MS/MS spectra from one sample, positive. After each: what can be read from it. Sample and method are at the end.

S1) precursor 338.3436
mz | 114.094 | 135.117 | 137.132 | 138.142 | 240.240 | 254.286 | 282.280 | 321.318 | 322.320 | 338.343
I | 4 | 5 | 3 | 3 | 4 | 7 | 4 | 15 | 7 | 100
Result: Best ion formula, uncertain: C22H44NO+. RT 11.5 min.

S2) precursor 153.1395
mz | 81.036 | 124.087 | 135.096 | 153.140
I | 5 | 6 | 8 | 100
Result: Best ion formula, uncertain: C9H17N2+. RT 11.6 min.

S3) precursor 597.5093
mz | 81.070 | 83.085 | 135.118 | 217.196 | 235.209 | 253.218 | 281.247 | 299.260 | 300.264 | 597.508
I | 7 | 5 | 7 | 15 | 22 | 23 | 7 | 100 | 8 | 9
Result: Best ion formula, uncertain: C36H69O6+. Confidence 0.81. RT 11.6 min.
Peak assignments: 81.070 C6H9+; 83.085 C6H11+; 135.118 C10H15+; 217.196 C16H25+; 253.218 C16H29O2+; 281.247 C18H33O2+; 299.260 C18H35O3+; 597.508 precursor

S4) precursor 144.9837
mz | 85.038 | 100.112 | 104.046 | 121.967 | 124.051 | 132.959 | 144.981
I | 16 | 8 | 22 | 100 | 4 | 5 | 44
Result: Best ion formula, uncertain: C5H2N2NaS+. A better scan would help confirm this. Some main peaks are unassigned, so the spectrum may be mixed. RT 11.7 min.

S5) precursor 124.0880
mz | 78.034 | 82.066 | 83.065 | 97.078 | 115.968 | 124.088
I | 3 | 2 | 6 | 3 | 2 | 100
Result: Composition C6H10N3+; not identified further. RT 11.7 min.

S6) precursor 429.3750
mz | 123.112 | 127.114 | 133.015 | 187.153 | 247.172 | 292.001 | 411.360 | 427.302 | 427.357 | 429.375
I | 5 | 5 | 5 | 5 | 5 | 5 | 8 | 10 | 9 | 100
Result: Best ion formula, uncertain: C29H49O2+. RT 11.8 min.

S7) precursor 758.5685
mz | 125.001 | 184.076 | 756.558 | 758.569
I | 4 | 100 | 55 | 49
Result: Likely the lipid PC 34:2 (C42H80NO8P, [M+H]+). Confidence 0.75. RT 11.8 min.
Peak assignments: 184.076 C12H10NO+; 758.569 precursor

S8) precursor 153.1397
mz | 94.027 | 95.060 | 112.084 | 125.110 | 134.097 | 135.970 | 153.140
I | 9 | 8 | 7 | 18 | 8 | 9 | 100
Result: Best ion formula, uncertain: C9H17N2+. A better scan would help confirm this. RT 12.0 min.

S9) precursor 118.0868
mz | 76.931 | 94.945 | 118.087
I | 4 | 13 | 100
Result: Best ion formula, uncertain: C5H12NO2+. A better scan would help confirm this. RT 12.1 min.

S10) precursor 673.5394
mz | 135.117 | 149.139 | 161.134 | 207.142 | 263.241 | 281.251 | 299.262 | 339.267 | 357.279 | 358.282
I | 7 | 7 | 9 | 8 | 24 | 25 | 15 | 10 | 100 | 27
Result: Composition C42H73O6+; not identified further. A better scan would help confirm this. RT 12.1 min.

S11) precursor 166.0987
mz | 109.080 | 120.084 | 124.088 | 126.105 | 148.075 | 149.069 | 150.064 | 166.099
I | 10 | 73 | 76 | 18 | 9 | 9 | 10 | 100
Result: Best ion formula, uncertain: C8H12N3O+. A better scan would help confirm this. RT 12.1 min.

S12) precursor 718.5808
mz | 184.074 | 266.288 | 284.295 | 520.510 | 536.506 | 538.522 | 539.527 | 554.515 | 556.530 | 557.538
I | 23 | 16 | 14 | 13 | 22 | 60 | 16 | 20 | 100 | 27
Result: Likely formula C40H79NO9 ([M+H]+, ion C40H80NO9+). Confidence 0.77. RT 12.1 min.
Peak assignments: 184.074 C9H12O4+•; 284.295 C18H38NO+; 520.510 C34H66NO2+; 536.506 C34H66NO3+; 538.522 C34H68NO3+; 554.515 C34H68NO4+; 556.530 C34H70NO4+

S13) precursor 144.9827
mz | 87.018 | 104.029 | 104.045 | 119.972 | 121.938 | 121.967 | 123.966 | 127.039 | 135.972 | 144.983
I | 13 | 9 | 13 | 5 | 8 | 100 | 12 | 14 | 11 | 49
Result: Likely inorganic or metal-containing ion. Confidence 0.65. RT 12.2 min.

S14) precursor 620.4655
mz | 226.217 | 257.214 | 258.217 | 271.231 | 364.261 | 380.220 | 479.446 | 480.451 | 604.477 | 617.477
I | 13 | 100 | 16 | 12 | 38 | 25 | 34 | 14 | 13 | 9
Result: A weak lead: PE O-28:1, C33H66NO7P, [M+H]+. Confidence 0.53. RT 12.3 min.
Peak assignments: 226.217 C14H28NO+; 257.214 C18H27N+•; 271.231 C19H29N+•; 364.261 C18H39NO4P+; 380.220 C17H35NO6P+; 479.446 C31H59O3+

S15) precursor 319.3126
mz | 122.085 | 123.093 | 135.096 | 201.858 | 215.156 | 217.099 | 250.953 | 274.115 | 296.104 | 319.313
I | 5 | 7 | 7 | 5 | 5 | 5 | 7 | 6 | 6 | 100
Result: Best ion formula, uncertain: C21H39N2+. A better scan would help confirm this. RT 12.4 min.

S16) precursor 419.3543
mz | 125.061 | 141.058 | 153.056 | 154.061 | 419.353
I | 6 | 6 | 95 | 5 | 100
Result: Best ion formula, uncertain: C27H47O3+. A better scan would help confirm this. Confidence 0.80. RT 12.5 min.
Peak assignments: 153.056 C8H9O3+; 419.353 precursor

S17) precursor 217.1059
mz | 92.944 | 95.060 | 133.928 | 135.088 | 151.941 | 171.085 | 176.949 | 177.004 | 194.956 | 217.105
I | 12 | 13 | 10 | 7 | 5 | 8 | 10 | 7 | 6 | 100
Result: Likely inorganic or metal-containing ion. A better scan would help confirm this. Confidence 0.66. RT 12.5 min.

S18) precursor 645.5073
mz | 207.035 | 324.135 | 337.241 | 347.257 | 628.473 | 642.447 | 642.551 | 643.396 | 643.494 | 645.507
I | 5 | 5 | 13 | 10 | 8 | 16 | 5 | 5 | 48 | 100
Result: Best ion formula, uncertain: C40H69O6+. A better scan would help confirm this. RT 12.6 min.

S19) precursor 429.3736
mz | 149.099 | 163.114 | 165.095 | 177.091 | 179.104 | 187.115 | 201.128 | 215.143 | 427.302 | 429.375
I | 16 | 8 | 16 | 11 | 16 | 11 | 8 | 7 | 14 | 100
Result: Best ion formula, uncertain: C29H49O2+. RT 12.7 min.

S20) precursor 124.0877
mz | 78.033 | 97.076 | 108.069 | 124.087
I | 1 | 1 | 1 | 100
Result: Likely formula C6H9N3 ([M+H]+, ion C6H10N3+). Confidence 0.74. RT 12.8 min.
Possible structures for C6H9N3 [M+H]+ (probability): 0.14 4-(aminomethyl)pyridin-2-amine, NCc1ccnc(N)c1; 0.86 not listed
Peak assignments: 97.076 C5H9N2+ loss of HCN; 108.069 C6H8N2+•; 124.087 precursor

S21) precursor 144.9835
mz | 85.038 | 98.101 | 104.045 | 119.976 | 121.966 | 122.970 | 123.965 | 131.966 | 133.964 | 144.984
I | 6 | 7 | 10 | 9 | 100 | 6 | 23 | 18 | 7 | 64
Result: Likely inorganic or metal-containing ion. Confidence 0.80. RT 12.8 min.

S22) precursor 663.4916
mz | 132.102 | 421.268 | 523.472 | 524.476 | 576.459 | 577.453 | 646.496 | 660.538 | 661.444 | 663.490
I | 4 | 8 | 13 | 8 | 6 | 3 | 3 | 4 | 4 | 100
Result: Best ion formula, uncertain: C36H68N2NaO7+. Another ion of the same compound would help confirm this. RT 12.8 min.

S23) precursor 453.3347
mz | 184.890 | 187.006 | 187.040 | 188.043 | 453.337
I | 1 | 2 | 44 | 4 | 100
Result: Best ion formula, uncertain: C30H45O3+. A better scan would help confirm this. Confidence 0.64. RT 12.9 min.
Peak assignments: 187.040 C11H7O3+; 453.337 precursor

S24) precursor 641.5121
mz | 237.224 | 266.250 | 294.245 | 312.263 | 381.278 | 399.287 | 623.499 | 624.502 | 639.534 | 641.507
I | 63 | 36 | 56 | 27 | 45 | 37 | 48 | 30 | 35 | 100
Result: Neutral losses: H2O to 623.499. No formula scored well. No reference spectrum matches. RT 12.9 min.

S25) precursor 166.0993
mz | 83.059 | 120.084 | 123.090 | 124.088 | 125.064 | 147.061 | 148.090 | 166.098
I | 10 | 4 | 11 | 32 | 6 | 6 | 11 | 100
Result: Neutral losses: H2O to 148.090, C2H2O to 124.088. No formula scored well. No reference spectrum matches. RT 12.9 min.

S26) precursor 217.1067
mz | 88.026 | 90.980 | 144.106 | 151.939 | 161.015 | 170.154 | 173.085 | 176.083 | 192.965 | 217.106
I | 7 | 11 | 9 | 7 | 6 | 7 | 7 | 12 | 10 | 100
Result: Likely inorganic or metal-containing ion. A better scan would help confirm this. Confidence 0.71. RT 13.0 min.

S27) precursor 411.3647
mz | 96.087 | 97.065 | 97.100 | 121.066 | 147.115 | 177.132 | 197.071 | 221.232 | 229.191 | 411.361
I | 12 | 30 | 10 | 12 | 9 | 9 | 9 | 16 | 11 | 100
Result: Best ion formula, uncertain: C29H47O+. A better scan would help confirm this. RT 13.1 min.

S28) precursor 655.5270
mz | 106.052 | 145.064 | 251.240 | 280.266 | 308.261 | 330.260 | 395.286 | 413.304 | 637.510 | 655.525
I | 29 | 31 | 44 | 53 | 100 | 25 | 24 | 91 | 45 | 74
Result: Composition C37H71N2O7+; not identified further. A better scan would help confirm this. RT 13.1 min.

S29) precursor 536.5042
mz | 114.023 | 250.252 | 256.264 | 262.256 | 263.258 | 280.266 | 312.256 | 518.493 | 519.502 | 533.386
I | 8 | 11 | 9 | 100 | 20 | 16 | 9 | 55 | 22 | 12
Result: Composition C34H66NO3+; not identified further. A better scan would help confirm this. Some main peaks are unassigned, so the spectrum may be mixed. RT 13.1 min.

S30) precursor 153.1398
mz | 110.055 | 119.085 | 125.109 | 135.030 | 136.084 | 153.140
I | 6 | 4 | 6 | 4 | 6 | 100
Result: Best ion formula, uncertain: C9H17N2+. A better scan would help confirm this. RT 13.2 min.

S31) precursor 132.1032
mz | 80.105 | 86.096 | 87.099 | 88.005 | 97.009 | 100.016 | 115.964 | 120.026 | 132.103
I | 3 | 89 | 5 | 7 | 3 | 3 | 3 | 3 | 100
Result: Likely formula C6H13NO2 ([M+H]+, ion C6H14NO2+). A better scan would help confirm this. Confidence 0.73. RT 13.2 min.
Possible structures for C6H13NO2 [M+H]+ (probability): 0.38 Leucine, CC(C)CC(N)C(=O)O; 0.05 Isoleucine, CCC(C)C(N)C(=O)O; 0.57 not listed
Peak assignments: 86.096 C5H12N+ loss of CH2O2; 132.103 precursor

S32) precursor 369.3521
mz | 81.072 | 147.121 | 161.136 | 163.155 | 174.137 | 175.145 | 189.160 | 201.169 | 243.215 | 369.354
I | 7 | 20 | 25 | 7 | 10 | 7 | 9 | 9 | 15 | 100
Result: Best ion formula, uncertain: C27H45+. RT 13.3 min.

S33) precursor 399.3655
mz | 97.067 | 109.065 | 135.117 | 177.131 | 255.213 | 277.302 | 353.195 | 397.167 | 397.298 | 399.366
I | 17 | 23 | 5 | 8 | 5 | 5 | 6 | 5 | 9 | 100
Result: Fragments with one fitting formula: 135.117 C10H15+. No formula scored well. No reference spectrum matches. RT 13.3 min.

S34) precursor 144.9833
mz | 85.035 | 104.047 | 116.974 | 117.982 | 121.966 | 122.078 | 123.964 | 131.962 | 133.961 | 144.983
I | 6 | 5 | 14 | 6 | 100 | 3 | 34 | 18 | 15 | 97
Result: Likely inorganic or metal-containing ion. Confidence 0.80. RT 13.3 min.

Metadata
Species: Mus musculus
Mass spectrometer: maXis
Preparation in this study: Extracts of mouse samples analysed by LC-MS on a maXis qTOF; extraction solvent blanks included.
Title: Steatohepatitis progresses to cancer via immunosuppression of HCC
